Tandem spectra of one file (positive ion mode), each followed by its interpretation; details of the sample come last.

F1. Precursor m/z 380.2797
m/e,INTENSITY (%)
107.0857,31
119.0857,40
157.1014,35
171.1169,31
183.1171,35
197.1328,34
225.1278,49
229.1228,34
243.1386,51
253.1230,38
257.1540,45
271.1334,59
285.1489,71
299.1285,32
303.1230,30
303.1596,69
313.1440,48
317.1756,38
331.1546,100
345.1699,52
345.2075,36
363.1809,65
Fragments with one fitting formula: 171.1169 C13H15+, 157.1014 C12H13+, 119.0857 C9H11+, 107.0857 C8H11+. Retention time: 551 s.

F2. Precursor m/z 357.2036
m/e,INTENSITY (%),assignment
81.0702,6,C6H9+
90.0551,20,
93.0700,6,C7H9+
95.0857,11,C7H11+
107.0857,6,C8H11+
119.0856,6,C9H11+
135.0807,7,C9H11O+
145.1015,6,C11H13+
159.1169,6,C12H15+
187.1121,7,C13H15O+
205.1224,6,C13H17O2+
219.1373,6,C14H19O2+
229.1219,6,C15H17O2+
233.1160,6,C12H18NaO3+
243.1419,10,
247.1333,7,C15H19O3+
250.1886,5,
297.1481,5,
308.1575,7,
325.1448,5,
339.1950,19,
357.2044,100,C20H30NaO4+ precursor
Ion formula probably C20H30NaO4+. (p = 0.66). Retention time: 551 s.

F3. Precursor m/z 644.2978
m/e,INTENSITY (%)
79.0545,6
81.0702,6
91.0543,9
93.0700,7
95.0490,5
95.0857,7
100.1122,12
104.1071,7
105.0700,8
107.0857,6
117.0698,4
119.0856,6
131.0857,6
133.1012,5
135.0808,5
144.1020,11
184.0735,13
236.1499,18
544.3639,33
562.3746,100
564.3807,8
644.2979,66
Fragments with one fitting formula: 144.1020 C7H14NO2+, 131.0857 C10H11+, 119.0856 C9H11+, 107.0857 C8H11+, 105.0700 C8H9+, 104.1071 C5H14NO+, 100.1122 C6H14N+, 95.0857 C7H11+, 93.0700 C7H9+, 91.0543 C7H7+, 81.0702 C6H9+, 79.0545 C6H7+. Retention time: 552 s.

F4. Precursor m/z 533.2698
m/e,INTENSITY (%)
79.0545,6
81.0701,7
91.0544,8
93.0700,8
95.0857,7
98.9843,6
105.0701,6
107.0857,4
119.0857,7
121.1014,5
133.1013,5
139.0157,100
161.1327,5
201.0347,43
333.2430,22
Candidate ion formulas, none certain: C26H46O7PS+ 0.09. Fragments with one fitting formula: 121.1014 C9H13+, 119.0857 C9H11+, 105.0701 C8H9+, 95.0857 C7H11+, 93.0700 C7H9+, 91.0544 C7H7+, 81.0701 C6H9+, 79.0545 C6H7+. Retention time: 553 s.

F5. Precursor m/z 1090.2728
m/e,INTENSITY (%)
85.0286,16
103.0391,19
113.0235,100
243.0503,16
Fragments with one fitting formula: 113.0235 C5H5O3+, 103.0391 C4H7O3+, 85.0286 C4H5O2+. Retention time: 554 s.

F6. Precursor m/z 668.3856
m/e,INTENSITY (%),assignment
81.0701,31,C6H9+
85.0285,22,C4H5O2+
91.0390,17,C3H7O3+
95.0856,39,C7H11+
97.0285,13,C5H5O2+
107.0856,9,C8H11+
109.1013,22,C8H13+
121.1013,20,C9H13+
123.1169,16,C9H15+
127.0390,11,C6H7O3+
133.1012,14,C10H13+
135.1169,23,C10H15+
137.1326,17,C10H17+
145.0496,16,C6H9O4+
147.1169,12,C11H15+
151.1482,14,C11H19+
161.1326,17,C12H17+
163.0602,13,C6H11O5+
217.1954,100,C16H25+
235.2059,99,C16H27O+
309.2426,42,C19H33O3+
327.2533,9,C19H35O4+
Ion formula probably C31H58NO14+. Retention time: 555 s.

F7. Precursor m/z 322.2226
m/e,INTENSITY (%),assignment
83.0494,7,C5H7O+
89.0599,19,C4H9O2+
97.0649,4,C6H9O+
111.0442,35,C6H7O2+
115.0755,20,C6H11O2+
129.0548,10,C6H9O3+
143.0705,22,C7H11O3+
145.1225,19,C8H17O2+
155.0705,31,C8H11O3+
161.0812,16,C7H13O4+
163.1332,12,C8H19O3+
187.0968,100,
217.1070,7,
Composition C15H32NO6+; not identified further. (p = 1.00). Retention time: 555 s.

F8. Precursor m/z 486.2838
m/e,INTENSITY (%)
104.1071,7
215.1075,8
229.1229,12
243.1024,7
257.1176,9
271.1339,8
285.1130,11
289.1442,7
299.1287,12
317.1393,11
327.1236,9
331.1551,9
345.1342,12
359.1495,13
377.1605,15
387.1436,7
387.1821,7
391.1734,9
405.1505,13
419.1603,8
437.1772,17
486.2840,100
Composition C26H41NNaO6+; not identified further. Another ion of the same compound would help confirm this. Retention time: 556 s.

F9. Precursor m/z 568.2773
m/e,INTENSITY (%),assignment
79.0545,23,C6H7+
81.0701,35,C6H9+
93.0700,35,C7H9+
95.0857,28,C7H11+
105.0700,16,C8H9+
107.0857,29,C8H11+
109.0650,25,C7H9O+
109.1014,17,C8H13+
119.0858,24,C9H11+
121.1013,36,C9H13+
123.1170,17,C9H15+
131.0856,23,C10H11+
133.1014,29,C10H13+
135.1170,54,C10H15+
145.1013,26,C11H13+
147.1170,25,C11H15+
149.1328,36,C11H17+
159.1171,26,C12H15+
173.1328,23,C13H17+
215.1798,100,C16H23+
233.1903,77,C16H25O+
307.2276,17,C19H31O3+
A weak lead: SQMG 16:3, C25H42O11S, [M+NH4]+. (p = 0.71). Retention time: 557 s.

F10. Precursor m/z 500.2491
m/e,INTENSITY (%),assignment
119.0858,34,C9H11+
131.0855,32,C10H11+
145.1014,37,C11H13+
168.0787,100,C9H12O3+•
253.1242,37,
257.1183,32,C16H17O3+
271.1332,34,C17H19O3+
281.1174,34,
299.1280,45,
313.1437,53,
317.1389,35,
327.1231,35,
331.1547,44,
341.1387,54,
359.1490,63,
373.1649,54,C21H25O6+
391.1774,60,
401.1569,42,
405.1924,37,C22H29O7+
419.1713,62,C22H27O8+
433.1823,49,
451.1996,73,
C24H38NO10+; most likely C24H34O10 as [M+NH4]+. No structure assigned. (p = 0.86). Retention time: 558 s.

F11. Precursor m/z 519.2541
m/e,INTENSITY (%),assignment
79.0546,6,C6H7+
81.0702,7,C6H9+
89.0421,100,C4H9S+
91.0544,9,C7H7+
93.0700,8,C7H9+
95.0857,7,C7H11+
104.1071,9,
105.0701,7,C8H9+
107.0527,24,C4H11OS+
107.0857,4,C8H11+
119.0857,8,C9H11+
121.1014,5,C9H13+
125.0000,30,C2H6O4P+
133.1013,5,C10H13+
161.1328,4,C12H17+
181.0265,4,C5H10O5P+
184.0736,7,
186.0781,4,
187.0191,13,C4H12O4PS+
333.2432,11,C21H33O3+
Ion formula probably C25H44O7PS+. (p = 0.70). Retention time: 561 s.

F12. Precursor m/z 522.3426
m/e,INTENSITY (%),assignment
79.0545,5,C6H7+
81.0701,3,C6H9+
91.0543,6,C7H7+
93.0700,4,C7H9+
95.0493,1,C6H7O+
95.0856,2,C7H11+
103.0391,2,C4H7O3+
104.1071,17,C5H14NO+
105.0700,4,C8H9+
107.0856,2,C8H11+
117.0700,2,C9H9+
119.0857,3,C9H11+
121.1013,1,C9H13+
131.0857,2,C10H11+
132.1020,3,C6H14NO2+
133.1013,2,C10H13+
145.1013,1,C11H13+
155.0705,1,C8H11O3+
161.1327,1,C12H17+
192.1232,12,C8H18NO4+
248.1496,3,C11H22NO5+
522.3431,100,C29H48NO7+ precursor
Ion formula probably C29H48NO7+. (p = 0.75). Retention time: 564 s.

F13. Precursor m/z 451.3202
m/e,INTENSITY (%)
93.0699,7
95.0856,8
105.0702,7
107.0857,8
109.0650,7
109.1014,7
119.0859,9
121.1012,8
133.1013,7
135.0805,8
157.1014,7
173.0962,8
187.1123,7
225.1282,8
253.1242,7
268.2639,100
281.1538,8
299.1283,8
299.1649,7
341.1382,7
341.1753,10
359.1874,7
Fragments with one fitting formula: 157.1014 C12H13+, 135.0805 C9H11O+, 133.1013 C10H13+, 121.1012 C9H13+, 119.0859 C9H11+, 109.1014 C8H13+, 109.0650 C7H9O+, 107.0857 C8H11+, 105.0702 C8H9+, 95.0856 C7H11+, 93.0699 C7H9+. Retention time: 565 s.

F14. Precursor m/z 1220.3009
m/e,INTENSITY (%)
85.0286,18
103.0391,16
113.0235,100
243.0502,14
Fragments with one fitting formula: 113.0235 C5H5O3+, 103.0391 C4H7O3+, 85.0286 C4H5O2+. Retention time: 566 s.

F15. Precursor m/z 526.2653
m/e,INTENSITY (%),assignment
93.0700,47,C7H9+
95.0857,51,C7H11+
107.0856,58,C8H11+
109.0649,53,C7H9O+
119.0857,54,C9H11+
133.1013,50,C10H13+
135.0804,46,C9H11O+
145.1015,45,C11H13+
167.0703,52,C9H11O3+
191.1068,47,C12H15O2+
325.1433,48,
339.1589,52,
357.1701,48,
367.1541,48,
385.1649,66,
399.1796,66,C23H27O6+
417.1940,67,
427.1713,48,
431.2076,54,C24H31O7+
445.1858,72,C24H29O8+
459.1938,60,
477.2178,100,
C26H40NO10+; most likely C26H36O10 as [M+NH4]+. No structure assigned. (p = 0.98). Retention time: 567 s.

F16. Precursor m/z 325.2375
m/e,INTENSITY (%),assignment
79.0545,39,C6H7+
81.0701,51,C6H9+
85.0649,17,C5H9O+
91.0543,19,C7H7+
93.0700,66,C7H9+
95.0856,36,C7H11+
107.0856,44,C8H11+
109.1013,22,C8H13+
119.0856,17,C9H11+
121.1013,57,C9H13+
123.1169,21,C9H15+
131.0856,28,C10H11+
133.1013,29,C10H13+
135.1169,94,C10H15+
145.1012,29,C11H13+
147.1169,28,C11H15+
149.1326,60,C11H17+
159.1170,33,C12H15+
173.1327,29,C13H17+
205.1952,27,C15H25+
215.1797,100,C16H23+
233.1902,87,C16H25O+
Probably MG 16:3, C19H32O4, as [M+H]+. (p = 0.88). Retention time: 567 s.

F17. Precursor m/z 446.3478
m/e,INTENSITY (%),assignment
81.0701,10,C6H9+
89.0599,25,
93.0701,15,C7H9+
95.0493,10,C6H7O+
95.0856,12,C7H11+
105.0700,100,C8H9+
107.0856,12,C8H11+
109.0649,10,C7H9O+
119.0858,13,C9H11+
121.0649,31,C8H9O+
123.0805,10,C8H11O+
131.0856,12,C10H11+
133.0862,12,
135.0807,11,C9H11O+
145.1010,11,C11H13+
147.0804,14,C10H11O+
149.0964,10,C10H13O+
159.1168,11,C12H15+
165.0910,11,C10H13O2+
171.1168,10,C13H15+
236.1505,14,
295.1334,10,
Ion formula probably C24H48NO6+. (p = 0.66). Retention time: 569 s.

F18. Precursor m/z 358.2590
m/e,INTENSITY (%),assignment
79.0545,40,C6H7+
81.0701,44,C6H9+
91.0543,79,C7H7+
93.0700,55,C7H9+
105.0700,30,C8H9+
107.0856,35,C8H11+
117.0699,34,C9H9+
119.0856,36,C9H11+
129.0699,32,C10H9+
131.0856,55,C10H11+
133.1012,72,C10H13+
135.0805,64,C9H11O+
143.0856,39,C11H11+
147.1169,32,C11H15+
153.0911,39,C9H13O2+
157.1013,95,C12H13+
161.0962,37,C11H13O+
175.1119,100,C12H15O+
185.1326,37,C14H17+
209.1328,35,
227.1432,52,C16H19O+
259.1695,36,C17H23O2+
C19H36NO5+; most likely C19H32O5 as [M+NH4]+. No structure assigned. (p = 0.80). Retention time: 571 s.

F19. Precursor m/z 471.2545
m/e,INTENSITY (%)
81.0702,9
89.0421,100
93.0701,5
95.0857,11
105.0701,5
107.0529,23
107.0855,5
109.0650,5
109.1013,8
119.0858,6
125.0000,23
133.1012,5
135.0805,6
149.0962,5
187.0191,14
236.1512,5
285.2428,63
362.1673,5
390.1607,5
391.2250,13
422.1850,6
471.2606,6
Candidate ion formulas, none certain: C21H44O7PS+ 0.10. Fragments with one fitting formula: 135.0805 C9H11O+, 133.1012 C10H13+, 119.0858 C9H11+, 109.1013 C8H13+, 109.0650 C7H9O+, 105.0701 C8H9+, 95.0857 C7H11+, 93.0701 C7H9+, 81.0702 C6H9+. Retention time: 572 s.

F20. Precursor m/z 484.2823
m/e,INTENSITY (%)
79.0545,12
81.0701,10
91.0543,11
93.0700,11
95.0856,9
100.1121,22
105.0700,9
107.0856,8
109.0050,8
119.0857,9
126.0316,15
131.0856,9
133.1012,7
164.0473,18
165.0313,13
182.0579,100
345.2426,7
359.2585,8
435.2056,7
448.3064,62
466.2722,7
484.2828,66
Neutral losses: HCl to 448.3064. Fragments with one fitting formula: 133.1012 C10H13+, 131.0856 C10H11+, 119.0857 C9H11+, 107.0856 C8H11+, 105.0700 C8H9+, 100.1121 C6H14N+, 95.0856 C7H11+, 93.0700 C7H9+, 91.0543 C7H7+, 81.0701 C6H9+, 79.0545 C6H7+. Retention time: 572 s.

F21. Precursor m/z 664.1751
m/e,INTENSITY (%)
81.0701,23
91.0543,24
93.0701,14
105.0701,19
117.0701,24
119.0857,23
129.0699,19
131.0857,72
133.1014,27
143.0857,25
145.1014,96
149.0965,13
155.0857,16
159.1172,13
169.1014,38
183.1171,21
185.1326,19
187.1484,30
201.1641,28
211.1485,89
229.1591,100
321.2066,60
Fragments with one fitting formula: 169.1014 C13H13+, 159.1172 C12H15+, 155.0857 C12H11+, 149.0965 C10H13O+, 145.1014 C11H13+, 143.0857 C11H11+, 133.1014 C10H13+, 131.0857 C10H11+, 129.0699 C10H9+, 119.0857 C9H11+, 117.0701 C9H9+, 105.0701 C8H9+, 93.0701 C7H9+, 91.0543 C7H7+, 81.0701 C6H9+. Commonly read as 91.0543 (benzyl or tropylium), though other structures fit. Retention time: 575 s.

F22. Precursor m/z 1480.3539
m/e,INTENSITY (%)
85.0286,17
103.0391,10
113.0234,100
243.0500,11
Fragments with one fitting formula: 113.0234 C5H5O3+, 103.0391 C4H7O3+, 85.0286 C4H5O2+. Retention time: 579 s.

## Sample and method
Source given for the study: Ocean Environmental Samples
MS platform: Q Exactive
Setting: ocean, CCE P2107 cruise
Method: Q Exactive
Title: 220420 CCEP2107JA EnvMetabOrbi
Accession: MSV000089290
